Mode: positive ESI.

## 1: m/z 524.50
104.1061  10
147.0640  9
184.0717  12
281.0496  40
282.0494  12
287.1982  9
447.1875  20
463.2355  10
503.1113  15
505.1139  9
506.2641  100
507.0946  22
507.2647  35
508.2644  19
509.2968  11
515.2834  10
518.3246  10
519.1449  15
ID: Likely siloxane background ion. This scan alone may not settle the call. (p = 0.93). RT = 15.6 min

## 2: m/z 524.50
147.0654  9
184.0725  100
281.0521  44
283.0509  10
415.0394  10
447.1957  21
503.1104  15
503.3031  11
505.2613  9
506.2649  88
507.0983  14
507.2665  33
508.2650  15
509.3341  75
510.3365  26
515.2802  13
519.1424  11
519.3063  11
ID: Likely siloxane background ion. This scan alone may not settle the call. (p = 0.93). RT = 15.7 min

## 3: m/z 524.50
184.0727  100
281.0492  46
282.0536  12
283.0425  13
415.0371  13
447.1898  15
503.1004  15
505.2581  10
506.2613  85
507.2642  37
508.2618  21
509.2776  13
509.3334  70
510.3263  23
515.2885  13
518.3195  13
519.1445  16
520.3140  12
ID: Likely siloxane background ion. This scan alone may not settle the call. (p = 0.93). RT = 15.7 min

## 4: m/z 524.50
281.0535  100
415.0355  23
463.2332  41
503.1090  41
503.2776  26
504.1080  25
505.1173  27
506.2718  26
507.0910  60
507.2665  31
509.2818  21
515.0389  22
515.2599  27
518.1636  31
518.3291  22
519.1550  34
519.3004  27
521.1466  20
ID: Likely siloxane background ion. This scan alone may not settle the call. (p = 0.93). RT = 15.6 min

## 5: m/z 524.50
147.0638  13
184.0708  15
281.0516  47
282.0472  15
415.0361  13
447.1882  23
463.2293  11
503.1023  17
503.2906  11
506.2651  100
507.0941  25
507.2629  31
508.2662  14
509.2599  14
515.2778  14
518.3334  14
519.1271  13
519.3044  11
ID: Likely siloxane background ion. This scan alone may not settle the call. (p = 0.93). RT = 15.6 min

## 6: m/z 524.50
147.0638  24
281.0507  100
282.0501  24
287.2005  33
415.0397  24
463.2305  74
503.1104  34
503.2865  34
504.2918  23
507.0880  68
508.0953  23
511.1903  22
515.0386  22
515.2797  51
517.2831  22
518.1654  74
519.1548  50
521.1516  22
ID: Likely siloxane background ion. This scan alone may not settle the call. (p = 0.93). RT = 15.5 min

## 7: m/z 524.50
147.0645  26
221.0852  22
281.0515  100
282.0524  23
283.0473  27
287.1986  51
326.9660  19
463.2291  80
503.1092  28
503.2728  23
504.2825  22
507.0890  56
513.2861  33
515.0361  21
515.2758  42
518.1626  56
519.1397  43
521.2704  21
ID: Likely siloxane background ion. This scan alone may not settle the call. (p = 0.93). RT = 15.5 min

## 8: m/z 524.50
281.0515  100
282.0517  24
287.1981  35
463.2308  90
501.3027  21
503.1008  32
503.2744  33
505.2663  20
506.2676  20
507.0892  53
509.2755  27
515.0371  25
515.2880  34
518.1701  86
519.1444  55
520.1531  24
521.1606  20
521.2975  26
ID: Likely siloxane background ion. This scan alone may not settle the call. (p = 0.93). RT = 15.5 min

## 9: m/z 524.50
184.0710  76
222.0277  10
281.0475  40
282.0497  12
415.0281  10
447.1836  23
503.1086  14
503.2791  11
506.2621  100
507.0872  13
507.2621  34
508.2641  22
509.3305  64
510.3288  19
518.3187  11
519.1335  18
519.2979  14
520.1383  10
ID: Likely siloxane background ion. This scan alone may not settle the call. (p = 0.93). RT = 15.7 min

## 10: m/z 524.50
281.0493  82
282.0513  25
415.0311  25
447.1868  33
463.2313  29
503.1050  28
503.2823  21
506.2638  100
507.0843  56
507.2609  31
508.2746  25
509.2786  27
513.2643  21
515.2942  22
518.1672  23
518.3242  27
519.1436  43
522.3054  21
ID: Likely siloxane background ion. This scan alone may not settle the call. (p = 0.93). RT = 15.6 min

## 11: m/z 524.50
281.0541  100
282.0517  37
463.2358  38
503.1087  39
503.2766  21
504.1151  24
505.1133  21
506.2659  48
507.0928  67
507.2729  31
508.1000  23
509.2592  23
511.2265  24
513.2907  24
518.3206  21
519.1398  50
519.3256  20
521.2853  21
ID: Likely siloxane background ion. This scan alone may not settle the call. (p = 0.93). RT = 15.6 min

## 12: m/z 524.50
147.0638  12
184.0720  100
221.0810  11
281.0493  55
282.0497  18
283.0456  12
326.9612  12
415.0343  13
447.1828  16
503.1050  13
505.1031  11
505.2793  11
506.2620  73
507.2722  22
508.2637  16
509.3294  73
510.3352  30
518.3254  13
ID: Likely siloxane background ion. This scan alone may not settle the call. (p = 0.93). RT = 15.7 min

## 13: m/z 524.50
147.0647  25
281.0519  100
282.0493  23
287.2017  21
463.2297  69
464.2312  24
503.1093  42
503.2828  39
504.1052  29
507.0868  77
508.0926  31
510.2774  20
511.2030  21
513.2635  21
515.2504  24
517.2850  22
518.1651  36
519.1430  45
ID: Likely siloxane background ion. This scan alone may not settle the call. (p = 0.93). RT = 15.5 min

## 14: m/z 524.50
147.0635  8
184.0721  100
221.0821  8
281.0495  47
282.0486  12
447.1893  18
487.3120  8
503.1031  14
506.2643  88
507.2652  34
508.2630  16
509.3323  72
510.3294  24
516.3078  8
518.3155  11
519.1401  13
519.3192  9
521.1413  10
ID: Likely siloxane background ion. This scan alone may not settle the call. (p = 0.93). RT = 15.7 min

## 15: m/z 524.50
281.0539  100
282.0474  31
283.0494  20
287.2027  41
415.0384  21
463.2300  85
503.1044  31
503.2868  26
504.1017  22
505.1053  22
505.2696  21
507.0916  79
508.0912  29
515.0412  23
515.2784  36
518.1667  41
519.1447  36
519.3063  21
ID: Likely siloxane background ion. This scan alone may not settle the call. (p = 0.93). RT = 15.5 min

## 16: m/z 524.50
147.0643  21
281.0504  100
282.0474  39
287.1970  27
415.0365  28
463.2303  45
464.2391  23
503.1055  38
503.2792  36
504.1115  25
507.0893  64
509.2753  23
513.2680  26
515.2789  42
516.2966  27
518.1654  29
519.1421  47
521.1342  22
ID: Likely siloxane background ion. This scan alone may not settle the call. (p = 0.93). RT = 15.5 min

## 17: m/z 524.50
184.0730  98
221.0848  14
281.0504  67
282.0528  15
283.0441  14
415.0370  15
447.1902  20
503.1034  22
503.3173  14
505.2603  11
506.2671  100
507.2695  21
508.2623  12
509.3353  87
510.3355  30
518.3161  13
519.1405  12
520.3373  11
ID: Likely siloxane background ion. This scan alone may not settle the call. (p = 0.93). RT = 15.7 min

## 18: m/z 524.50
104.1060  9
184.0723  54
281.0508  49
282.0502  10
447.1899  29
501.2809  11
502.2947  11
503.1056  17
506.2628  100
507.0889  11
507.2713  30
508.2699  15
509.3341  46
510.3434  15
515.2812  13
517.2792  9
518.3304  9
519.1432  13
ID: Likely siloxane background ion. This scan alone may not settle the call. (p = 0.93). RT = 15.6 min

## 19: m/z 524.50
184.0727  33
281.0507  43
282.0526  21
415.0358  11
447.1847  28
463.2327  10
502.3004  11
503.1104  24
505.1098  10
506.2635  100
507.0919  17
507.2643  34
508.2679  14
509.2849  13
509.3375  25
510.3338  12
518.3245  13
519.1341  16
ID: Likely siloxane background ion. This scan alone may not settle the call. (p = 0.93). RT = 15.6 min

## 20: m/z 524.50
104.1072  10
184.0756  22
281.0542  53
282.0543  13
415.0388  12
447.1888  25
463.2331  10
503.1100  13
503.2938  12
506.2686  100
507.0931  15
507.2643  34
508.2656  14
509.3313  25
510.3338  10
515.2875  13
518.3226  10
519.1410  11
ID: Likely siloxane background ion. This scan alone may not settle the call. (p = 0.93). RT = 15.6 min

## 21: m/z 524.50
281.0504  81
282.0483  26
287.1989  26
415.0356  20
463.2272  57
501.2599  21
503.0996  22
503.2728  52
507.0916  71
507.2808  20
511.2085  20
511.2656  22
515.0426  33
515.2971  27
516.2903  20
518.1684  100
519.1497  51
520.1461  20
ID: Likely siloxane background ion. This scan alone may not settle the call. (p = 0.93). RT = 15.5 min

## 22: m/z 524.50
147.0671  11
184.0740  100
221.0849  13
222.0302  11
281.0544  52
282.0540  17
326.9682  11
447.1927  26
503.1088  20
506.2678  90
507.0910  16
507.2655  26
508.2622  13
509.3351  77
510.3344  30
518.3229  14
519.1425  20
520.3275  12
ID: Likely siloxane background ion. This scan alone may not settle the call. (p = 0.93). RT = 15.7 min

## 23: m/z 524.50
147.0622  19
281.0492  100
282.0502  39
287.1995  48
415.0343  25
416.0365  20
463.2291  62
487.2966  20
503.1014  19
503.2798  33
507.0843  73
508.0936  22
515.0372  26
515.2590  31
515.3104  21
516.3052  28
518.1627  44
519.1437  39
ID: Likely siloxane background ion. This scan alone may not settle the call. (p = 0.93). RT = 15.5 min

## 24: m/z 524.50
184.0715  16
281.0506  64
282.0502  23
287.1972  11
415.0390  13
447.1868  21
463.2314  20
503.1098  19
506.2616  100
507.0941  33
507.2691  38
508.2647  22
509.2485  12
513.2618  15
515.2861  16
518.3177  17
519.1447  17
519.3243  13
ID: Likely siloxane background ion. This scan alone may not settle the call. (p = 0.93). RT = 15.6 min

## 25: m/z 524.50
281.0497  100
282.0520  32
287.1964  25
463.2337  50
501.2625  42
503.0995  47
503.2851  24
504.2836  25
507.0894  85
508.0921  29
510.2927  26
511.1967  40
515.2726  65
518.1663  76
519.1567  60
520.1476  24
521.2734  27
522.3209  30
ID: Likely siloxane background ion. This scan alone may not settle the call. (p = 0.93). RT = 15.5 min

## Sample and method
Organism or sample type: Homo sapiens
Instrument: TripleTOF 5600+
Material: serum
Method: SWATH positive mode
Clinical group: NASH with hepatocellular carcinoma
Data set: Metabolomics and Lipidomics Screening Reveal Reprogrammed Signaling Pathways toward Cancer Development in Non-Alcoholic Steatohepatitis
